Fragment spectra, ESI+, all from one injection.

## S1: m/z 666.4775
very strong: 323.2576 [C20H35O3+]. medium: 89.0597 [C4H9O2+]	133.0858	324.2616. weak: 67.0546	69.0701	71.0858	81.0701 [C6H9+]	95.0854 [C7H11+]	121.1011	153.1273.
ID: Best ion formula, uncertain: C32H69NNaO11+. This ion alone may not settle the call. Confidence 0.52. tR 6.8 min.

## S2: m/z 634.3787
very strong: 89.0597 [C4H9O2+]. strong: 133.0857	257.2260 [C19H29+]. medium: 57.0703 [C4H9+]	67.0545 [C5H7+]	71.0858 [C5H11+]	81.0699 [C6H9+]	85.1013 [C6H13+]	87.0441 [C4H7O2+]	91.0542 [C7H7+]	93.0699 [C7H9+]	95.0854 [C7H11+]	105.0699 [C8H9+]	107.0855 [C8H11+]	109.1011 [C8H13+]	117.0698 [C9H9+]	119.0854 [C9H11+]	121.0646 [C8H9O+]	121.1010 [C9H13+]	131.0855 [C10H11+]	133.1011	135.1168 [C10H15+]	145.1010 [C11H13+]	147.0802 [C10H11O+]	147.1167 [C11H15+]	149.1325 [C11H17+]	159.1168 [C12H15+]	161.1324 [C12H17+]	173.1323 [C13H17+]	175.1479 [C13H19+]	177.1124 [C8H17O4+]	187.1480 [C14H19+]	201.1634 [C15H21+]	247.2051 [C17H27O+]	291.2313 [C19H31O2+]	317.2466 [C21H33O2+].
ID: Best ion formula, uncertain: C31H56NO12+. The call may need more than this one scan. Confidence 0.60. tR 6.9 min.

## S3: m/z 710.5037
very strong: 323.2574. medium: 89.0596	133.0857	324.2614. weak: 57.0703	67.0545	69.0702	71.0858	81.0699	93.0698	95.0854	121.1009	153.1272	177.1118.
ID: Candidate ion formulas, none certain: C36H72NO12+ 0.68. Top candidate: [M+NH4]+ of C36H68O12. If C36H72NO12+: assigned ions: 323.2574 C20H35O3+, 153.1272 C10H17O+, 95.0854 C7H11+, 89.0596 C4H9O2+, 81.0699 C6H9+. tR 6.8 min.

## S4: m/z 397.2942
very strong: 89.0597	121.0647 [C8H9O+]. strong: 57.0703 [C4H9+]	71.0858 [C5H11+]	85.1013 [C6H13+]	165.0908 [C10H13O2+]	271.1535 [C14H23O5+]. medium: 93.0698 [C7H9+]	133.0857. weak: 91.0543 [C7H7+]	147.0802 [C10H11O+]	177.1125	209.1168 [C12H17O3+]	247.2050 [C17H27O+]	291.2308	350.3424.
ID: [M+H]+ of C23H40O5; a weak lead is nonoxynol 4, CCCCCCCCCc1ccc(OCCOCCOCCOCCO)cc1 or something close to it. Confidence 0.51. tR 6.9 min.
Chance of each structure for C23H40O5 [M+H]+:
- CCCCCCC(C)(C)c1ccc(OCCOCCOCCOCCO)cc1, p=0.17
- nonoxynol 4, CCCCCCCCCc1ccc(OCCOCCOCCOCCO)cc1, p=0.15
- other, p=0.68

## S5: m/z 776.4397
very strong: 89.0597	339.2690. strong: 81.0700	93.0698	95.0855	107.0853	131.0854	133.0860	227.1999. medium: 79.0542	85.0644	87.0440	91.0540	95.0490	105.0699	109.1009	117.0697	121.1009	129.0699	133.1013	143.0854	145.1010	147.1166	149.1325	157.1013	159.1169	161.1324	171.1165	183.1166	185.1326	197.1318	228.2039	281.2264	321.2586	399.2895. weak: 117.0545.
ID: Fragments with one fitting formula: 171.1165 C13H15+, 161.1324 C12H17+, 159.1169 C12H15+, 157.1013 C12H13+, 149.1325 C11H17+, 147.1166 C11H15+, 145.1010 C11H13+, 143.0854 C11H11+, 131.0854 C10H11+, 129.0699 C10H9+, 121.1009 C9H13+, 117.0697 C9H9+, 117.0545 C5H9O3+, 109.1009 C8H13+, 107.0853 C8H11+, 105.0699 C8H9+, 95.0855 C7H11+, 95.0490 C6H7O+, 93.0698 C7H9+, 91.0540 C7H7+, 89.0597 C4H9O2+, 87.0440 C4H7O2+, 81.0700 C6H9+, 79.0542 C6H7+. tR 6.9 min.

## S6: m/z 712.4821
very strong: 325.2731 [C20H37O3+]. medium: 89.0596 [C4H9O2+]	133.0857	199.1690 [C12H23O2+]	215.1273 [C11H19O4+]. weak: 57.0703	81.0700	87.0442 [C4H7O2+]	95.0854 [C7H11+]	97.1011 [C7H13+]	109.1011 [C8H13+]	227.2005 [C14H27O2+]	326.2768.
ID: Best ion formula, uncertain: C35H70NO13+. Confidence 0.68. tR 7.0 min.
Chance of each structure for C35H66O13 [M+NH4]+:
- CCCCCCCCCC(=O)OCCOCCOCCOCCOCCOCCOCCOCCOC(=O)CCCCCCCC(=O)O (in silico), p=0.14
- C=CC(=O)OCCOCCOCCOCCOCCOCCOCCOCCOCCOCCOC(=O)CCCCCCCCCCC, p=0.03
- other, p=0.83

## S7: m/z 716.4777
very strong: 87.0441 [C4H7O2+]. strong: 227.2003 [C14H27O2+]. medium: 89.0597 [C4H9O2+]	131.0702 [C6H11O3+]	175.0963 [C8H15O4+]. weak: 57.0339	59.0496 [C3H7O+]	73.0286 [C3H5O2+]	113.0596	133.0858	228.2041.
ID: Best ion formula, uncertain: C34H70NO14+. Confidence 0.61. tR 6.9 min.

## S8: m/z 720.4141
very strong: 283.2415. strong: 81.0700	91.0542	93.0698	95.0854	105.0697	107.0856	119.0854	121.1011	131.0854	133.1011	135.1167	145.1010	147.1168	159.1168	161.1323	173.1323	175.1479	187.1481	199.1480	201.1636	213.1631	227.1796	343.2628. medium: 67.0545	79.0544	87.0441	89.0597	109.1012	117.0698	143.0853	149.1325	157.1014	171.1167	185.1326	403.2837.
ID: Candidate ion formulas, none certain: C35H62NO14+ 0.22. Fragments with one fitting formula: 173.1323 C13H17+, 171.1167 C13H15+, 161.1323 C12H17+, 159.1168 C12H15+, 157.1014 C12H13+, 149.1325 C11H17+, 147.1168 C11H15+, 145.1010 C11H13+, 143.0853 C11H11+, 135.1167 C10H15+, 131.0854 C10H11+, 121.1011 C9H13+, 119.0854 C9H11+, 117.0698 C9H9+, 109.1012 C8H13+, 107.0856 C8H11+, 105.0697 C8H9+, 95.0854 C7H11+, 93.0698 C7H9+, 91.0542 C7H7+, 89.0597 C4H9O2+, 87.0441 C4H7O2+, 81.0700 C6H9+, 79.0544 C6H7+, 67.0545 C5H7+. tR 6.9 min.

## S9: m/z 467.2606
very strong: 467.2608 [C23H40NaO8+ (precursor)]. strong: 347.2195 [C19H32NaO4+]	407.2399 [C21H36NaO6+ (loss of C2H4O2)]. medium: 67.0544 [C5H7+]	79.0544 [C6H7+]	81.0700 [C6H9+]	93.0697 [C7H9+]	95.0855 [C7H11+]	107.0853 [C8H11+]	109.1010 [C8H13+]	121.1011 [C9H13+]	135.1168 [C10H15+]	149.1327 [C11H17+]	205.1951 [C15H25+]	227.2003 [C14H27O2+]	228.2042	287.1967. weak: 55.0546 [C4H7+]	57.0703 [C4H9+]	69.0700 [C5H9+]	71.0856 [C5H11+]	83.0103 [C2H4NaO2+]	83.0855 [C6H11+]	85.1012	89.0596 [C4H9O2+]	99.0440 [C5H7O2+]	123.1167 [C9H15+]	131.0852 [C10H11+]	163.1481 [C12H19+]	285.2074	408.2424.
ID: C23H40NaO8+; most likely C23H40O8 as [M+Na]+. No structure assigned. A better scan would help confirm this. Confidence 0.70. tR 6.9 min.

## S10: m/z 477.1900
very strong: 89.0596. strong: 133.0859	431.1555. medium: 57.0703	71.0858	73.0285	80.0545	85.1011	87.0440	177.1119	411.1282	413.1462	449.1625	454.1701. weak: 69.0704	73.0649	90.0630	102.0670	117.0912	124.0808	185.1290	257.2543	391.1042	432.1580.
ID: Fragments with one fitting formula: 89.0596 C4H9O2+, 87.0440 C4H7O2+, 85.1011 C6H13+, 73.0285 C3H5O2+, 71.0858 C5H11+, 57.0703 C4H9+. tR 6.9 min.

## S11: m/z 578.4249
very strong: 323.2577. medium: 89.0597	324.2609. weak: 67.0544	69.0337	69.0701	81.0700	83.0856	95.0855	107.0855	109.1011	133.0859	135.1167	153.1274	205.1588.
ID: Best ion formula, uncertain: C28H61NNaO9+. This ion alone may not settle the call. Much of the strong signal is not assigned to this ion. tR 6.9 min.

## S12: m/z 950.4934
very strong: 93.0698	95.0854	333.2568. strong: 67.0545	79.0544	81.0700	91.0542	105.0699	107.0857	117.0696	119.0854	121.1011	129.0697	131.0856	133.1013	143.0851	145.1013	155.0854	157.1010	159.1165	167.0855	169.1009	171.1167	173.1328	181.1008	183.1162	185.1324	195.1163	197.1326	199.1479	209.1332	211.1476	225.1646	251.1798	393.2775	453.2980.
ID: Fragments with one fitting formula: 173.1328 C13H17+, 171.1167 C13H15+, 169.1009 C13H13+, 159.1165 C12H15+, 157.1010 C12H13+, 155.0854 C12H11+, 145.1013 C11H13+, 143.0851 C11H11+, 131.0856 C10H11+, 129.0697 C10H9+, 121.1011 C9H13+, 119.0854 C9H11+, 117.0696 C9H9+, 107.0857 C8H11+, 105.0699 C8H9+, 95.0854 C7H11+, 93.0698 C7H9+, 91.0542 C7H7+, 81.0700 C6H9+, 79.0544 C6H7+, 67.0545 C5H7+. tR 6.9 min.

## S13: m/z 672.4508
very strong: 87.0441 [C4H7O2+]	227.2004 [C14H27O2+]. medium: 89.0597 [C4H9O2+]	131.0702 [C6H11O3+]	133.0857	175.0962 [C8H15O4+]. weak: 57.0703	71.0857 [C5H11+]	73.0286 [C3H5O2+]	219.1231	228.2037	241.2165 [C15H29O2+].
ID: Best ion formula, uncertain: C32H66NO13+. Confidence 0.57. tR 6.9 min.

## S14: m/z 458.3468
very strong: 89.0597	121.0646 [C8H9O+]. strong: 71.0857 [C5H11+]	85.1012 [C6H13+]	133.0858	165.0909 [C10H13O2+]	315.1797 [C16H27O6+]. medium: 57.0703 [C4H9+]	147.0804 [C10H11O+]	209.1170 [C12H17O3+]	247.2053 [C17H27O+]	291.2311	441.3205 [C25H45O6+ (loss of NH3)]. weak: 87.0441 [C4H7O2+]	93.0698 [C7H9+]	122.0681	177.1121	227.1279 [C12H19O4+]	271.1532	316.1832.
ID: [M+NH4]+ of C25H44O6; a weak lead is CCCCCCCCCc1ccc(OCCOCCOCCOCCOCCO)cc1 or something close to it. Class: Benzene and substituted derivatives. Confidence 0.51. tR 6.9 min.
Chance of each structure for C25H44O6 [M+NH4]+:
- CCCCCCC(C)(C)c1ccc(OCCOCCOCCOCCOCCO)cc1, p=0.28
- CCCCCCCCCc1ccc(OCCOCCOCCOCCOCCO)cc1, p=0.14
- other, p=0.58

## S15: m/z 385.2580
very strong: 81.0700 [C6H9+]	93.0698 [C7H9+]	95.0855 [C7H11+]	107.0854 [C8H11+]	121.1011 [C9H13+]	135.1167 [C10H15+]	149.1324 [C11H17+]	205.1952 [C15H25+]. strong: 67.0545 [C5H7+]	69.0337 [C4H5O+]	79.0544 [C6H7+]	109.1011 [C8H13+]	123.1167 [C9H15+]. medium: 55.0546 [C4H7+]	57.0703 [C4H9+]	69.0702 [C5H9+]	71.0857 [C5H11+]	83.0856 [C6H11+]	97.1012 [C7H13+]	163.1484 [C12H19+]	177.1645 [C13H21+]. weak: 85.1012 [C6H13+]	91.0539 [C7H7+]	91.9141	96.0887	99.0806	105.0698	122.1043	137.1319 [C10H17+]	150.1358	183.1372	206.1983	265.2151 [C17H29O2+]	323.2588 [C20H35O3+ (loss of CH2O3)].
ID: C21H37O6+; most likely C21H36O6 as [M+H]+. No structure assigned. Confidence 0.85. tR 6.9 min.

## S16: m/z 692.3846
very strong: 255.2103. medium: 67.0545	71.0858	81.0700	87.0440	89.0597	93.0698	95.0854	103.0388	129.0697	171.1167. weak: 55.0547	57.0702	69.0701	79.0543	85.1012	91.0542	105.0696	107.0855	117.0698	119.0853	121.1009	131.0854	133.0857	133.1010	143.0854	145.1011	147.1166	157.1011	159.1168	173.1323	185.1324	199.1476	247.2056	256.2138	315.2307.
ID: Candidate ion formulas, none certain: C33H58NO14+ 0.72. Top candidate: [M+NH4]+ of C33H54O14. If C33H58NO14+: main product ions: 315.2307 C21H31O2+, 255.2103 C19H27+, 247.2056 C17H27O+, 199.1476 C15H19+, 185.1324 C14H17+, 173.1323 C13H17+, 171.1167 C13H15+, 159.1168 C12H15+, 157.1011 C12H13+, 147.1166 C11H15+, 145.1011 C11H13+, 143.0854 C11H11+, 131.0854 C10H11+, 129.0697 C10H9+, 121.1009 C9H13+, 119.0853 C9H11+, 117.0698 C9H9+, 107.0855 C8H11+, 105.0696 C8H9+, 103.0388 C4H7O3+, 95.0854 C7H11+, 93.0698 C7H9+, 91.0542 C7H7+, 89.0597 C4H9O2+, 87.0440 C4H7O2+, 85.1012 C6H13+, 81.0700 C6H9+, 79.0543 C6H7+, 71.0858 C5H11+, 69.0701 C5H9+, 67.0545 C5H7+, 57.0702 C4H9+, 55.0547 C4H7+. tR 6.8 min.

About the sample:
Sample origin: Homo sapiens
MS platform: Q Exactive
Sample: extract: ethanol-water (9:1); time: visit 2; material: stool; method: C18 reverse phase, positive mode, Q Exactive; treatment: baseline (normal sleep)
Dataset: ONR Primary - Stool
Keywords: metabolomics, GNPS, Humans, Sleep
